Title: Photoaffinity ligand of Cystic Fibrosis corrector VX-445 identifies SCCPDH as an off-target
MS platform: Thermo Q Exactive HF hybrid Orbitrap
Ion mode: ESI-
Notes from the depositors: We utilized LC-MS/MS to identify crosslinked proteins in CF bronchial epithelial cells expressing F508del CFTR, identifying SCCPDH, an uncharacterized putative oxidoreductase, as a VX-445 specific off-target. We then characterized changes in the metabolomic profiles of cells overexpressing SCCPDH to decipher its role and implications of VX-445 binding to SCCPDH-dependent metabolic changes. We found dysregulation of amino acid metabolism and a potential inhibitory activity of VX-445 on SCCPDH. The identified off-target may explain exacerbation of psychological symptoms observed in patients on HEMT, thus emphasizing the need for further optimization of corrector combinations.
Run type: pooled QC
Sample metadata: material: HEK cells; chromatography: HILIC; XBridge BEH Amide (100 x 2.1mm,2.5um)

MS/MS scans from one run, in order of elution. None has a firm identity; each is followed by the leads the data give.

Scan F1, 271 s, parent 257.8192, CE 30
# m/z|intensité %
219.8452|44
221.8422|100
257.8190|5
Likely inorganic or metal-containing ion.

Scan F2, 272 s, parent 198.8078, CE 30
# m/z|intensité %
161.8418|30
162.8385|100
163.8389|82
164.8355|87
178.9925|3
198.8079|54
Likely inorganic or metal-containing ion.

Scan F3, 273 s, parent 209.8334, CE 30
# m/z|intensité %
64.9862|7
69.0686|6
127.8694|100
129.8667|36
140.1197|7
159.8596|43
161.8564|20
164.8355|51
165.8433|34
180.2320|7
Likely inorganic or metal-containing ion.

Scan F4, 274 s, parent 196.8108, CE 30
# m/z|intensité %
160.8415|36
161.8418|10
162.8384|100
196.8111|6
Likely inorganic or metal-containing ion.

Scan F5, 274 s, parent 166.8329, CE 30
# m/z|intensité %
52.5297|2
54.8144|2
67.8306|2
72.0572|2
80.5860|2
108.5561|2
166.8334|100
Likely inorganic or metal-containing ion. This scan alone may not settle the call.

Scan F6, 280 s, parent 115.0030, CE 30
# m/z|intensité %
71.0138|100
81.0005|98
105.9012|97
C4H3O4-; most likely C4H4O4 as [M-H]-. No structure assigned. Some main peaks are unassigned, so the spectrum may be mixed.

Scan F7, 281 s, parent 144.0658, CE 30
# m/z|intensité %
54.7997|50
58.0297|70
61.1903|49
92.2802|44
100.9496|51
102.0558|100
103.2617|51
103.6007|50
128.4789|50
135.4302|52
Best ion formula, uncertain: C6H10NO3-. Possibly formed in the source. Some main peaks are unassigned, so the spectrum may be mixed.

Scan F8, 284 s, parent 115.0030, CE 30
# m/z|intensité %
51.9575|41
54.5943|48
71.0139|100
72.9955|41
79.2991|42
C4H3O4-; most likely C4H4O4 as [M-H]-. No structure assigned. Some main peaks are unassigned, so the spectrum may be mixed.

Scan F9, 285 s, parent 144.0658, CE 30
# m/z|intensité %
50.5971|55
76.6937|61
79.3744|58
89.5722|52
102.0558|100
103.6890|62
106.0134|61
Ion formula C6H10NO3-; adduct and structure open. This scan alone may not settle the call. Some main peaks are unassigned, so the spectrum may be mixed.

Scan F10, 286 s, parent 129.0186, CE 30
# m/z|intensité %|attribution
58.9939|22|
59.9756|19|
61.9718|21|
85.0294|100|C4H5O2- loss of CO2
101.0242|30|C4H5O3- loss of CO
115.9199|27|
129.0187|31|C5H5O4- (precursor)
C5H5O4-; most likely C5H6O4 as [M-H]-. No structure assigned.

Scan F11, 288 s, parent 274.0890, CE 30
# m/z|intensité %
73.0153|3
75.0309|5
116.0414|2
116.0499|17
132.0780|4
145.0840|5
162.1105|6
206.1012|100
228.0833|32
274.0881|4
Neutral losses: CH2O2 to 228.0833. Tentative formulas, best first: C15H16NO2S- (score 0.33, explains 72%).

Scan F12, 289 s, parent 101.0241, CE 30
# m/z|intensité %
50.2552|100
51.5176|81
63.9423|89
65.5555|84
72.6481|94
Best ion formula, uncertain: C4H5O3-. Another ion of the same compound would help confirm this. Some main peaks are unassigned, so the spectrum may be mixed.

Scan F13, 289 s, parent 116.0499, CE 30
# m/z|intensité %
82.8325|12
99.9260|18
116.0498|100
Ion formula C8H6N-; adduct and structure open. Possibly formed in the source.

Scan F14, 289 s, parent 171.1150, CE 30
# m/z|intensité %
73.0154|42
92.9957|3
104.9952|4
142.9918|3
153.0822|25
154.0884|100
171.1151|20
Neutral losses: NH3 to 154.0884. Tentative formulas, best first: C8H15N2O2- (score 0.89, explains 60%). The first would be C8H16N2O2 as [M-H]-.

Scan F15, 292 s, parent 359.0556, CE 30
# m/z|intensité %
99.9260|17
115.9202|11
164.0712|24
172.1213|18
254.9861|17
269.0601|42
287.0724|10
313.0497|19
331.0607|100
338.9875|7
Neutral losses: CO to 331.0607, CH2O2 to 313.0497. Tentative formulas, best first: C15H17Cl2N2O4- (score 0.10, explains 79%).

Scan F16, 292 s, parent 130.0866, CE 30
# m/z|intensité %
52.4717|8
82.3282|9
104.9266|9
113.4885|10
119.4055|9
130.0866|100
Ion formula C6H12NO2-; adduct and structure open. This scan alone may not settle the call.

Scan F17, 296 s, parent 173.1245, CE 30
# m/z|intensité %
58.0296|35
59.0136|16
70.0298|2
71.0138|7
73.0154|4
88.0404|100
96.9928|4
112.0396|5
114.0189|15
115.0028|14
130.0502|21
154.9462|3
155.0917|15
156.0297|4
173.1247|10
Not annotated.

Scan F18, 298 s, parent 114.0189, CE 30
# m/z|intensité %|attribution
52.2499|13|
71.0139|100|C3H3O2- loss of HNCO
72.0092|33|C2H2NO2- loss of C2H2O
102.3748|15|
103.5395|12|
C4H4NO3-; most likely C4H5NO3 as [M-H]-. No structure assigned.
Chance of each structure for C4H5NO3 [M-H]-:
  4-oxoazetidine-2-carboxylic acid, O=C1CC(C(=O)O)N1 (0.45)
  1H-pyrrole-2,3,5-triol, Oc1cc(O)c(O)[nH]1 (0.12)
  none of these (0.43)

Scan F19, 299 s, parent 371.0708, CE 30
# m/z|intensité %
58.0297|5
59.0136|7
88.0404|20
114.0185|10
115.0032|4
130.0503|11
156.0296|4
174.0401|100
Tentative formulas, best first: C18H15N2O5S- (score 0.32, explains 86%); C14H15N2O10- (score 0.24, explains 86%).

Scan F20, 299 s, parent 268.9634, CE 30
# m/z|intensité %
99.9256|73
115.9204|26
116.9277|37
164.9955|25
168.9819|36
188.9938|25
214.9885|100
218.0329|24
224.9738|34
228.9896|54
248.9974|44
Likely inorganic or metal-containing ion. This scan alone may not settle the call.

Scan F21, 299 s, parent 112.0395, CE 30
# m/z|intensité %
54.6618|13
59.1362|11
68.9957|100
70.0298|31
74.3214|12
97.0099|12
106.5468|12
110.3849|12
Best ion formula, uncertain: C5H6NO2-. Another ion of the same compound would help confirm this. Some main peaks are unassigned, so the spectrum may be mixed.

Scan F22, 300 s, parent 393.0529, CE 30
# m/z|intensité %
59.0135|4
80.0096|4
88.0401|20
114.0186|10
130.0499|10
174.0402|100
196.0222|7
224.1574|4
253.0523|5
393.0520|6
Tentative formulas, best first: C11H13N4O12- (score 0.34, explains 94%).

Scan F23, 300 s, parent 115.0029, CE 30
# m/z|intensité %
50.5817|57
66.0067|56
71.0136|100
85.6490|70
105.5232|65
Ion formula C4H3O4-; adduct and structure open. This scan alone may not settle the call. Some main peaks are unassigned, so the spectrum may be mixed.

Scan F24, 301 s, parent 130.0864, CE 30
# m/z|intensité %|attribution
58.0296|93|C2H4NO- loss of C4H8O
88.0406|100|C3H6NO2- loss of C3H6
130.0867|89|C6H12NO2- (precursor)
C6H12NO2-; most likely C6H13NO2 as [M-H]-. No structure assigned. Class: Carboxylic acids and derivatives. The spectrum may be mixed.
Chance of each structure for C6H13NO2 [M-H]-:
  Leucine, CC(C)CC(N)C(=O)O (0.31)
  2-(propan-2-ylamino)propanoic acid, CC(C)NC(C)C(=O)O (0.10)
  none of these (0.59)

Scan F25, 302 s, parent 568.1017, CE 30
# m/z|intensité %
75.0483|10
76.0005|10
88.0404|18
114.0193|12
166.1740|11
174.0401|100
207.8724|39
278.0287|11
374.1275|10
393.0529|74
Not annotated.
